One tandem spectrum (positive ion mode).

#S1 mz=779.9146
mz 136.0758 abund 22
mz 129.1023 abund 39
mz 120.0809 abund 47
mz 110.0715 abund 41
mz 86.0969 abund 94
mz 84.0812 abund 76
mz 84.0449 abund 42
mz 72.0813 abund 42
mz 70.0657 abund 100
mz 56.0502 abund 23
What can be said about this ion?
By mass alone: 120.0809 C8H10N+, 86.0969 C5H12N+, 84.0812 C5H10N+, 84.0449 C4H6NO+, 72.0813 C4H10N+, 70.0657 C4H8N+, 56.0502 C3H6N+. No confident formula. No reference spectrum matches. Observed at 2.5 min.

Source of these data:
Species: Golden Syrian hamster
Instrument: Q Exactive Plus
Material: gut
Health: infected with Leishmania donovani
Treatment: antibiotics
Method: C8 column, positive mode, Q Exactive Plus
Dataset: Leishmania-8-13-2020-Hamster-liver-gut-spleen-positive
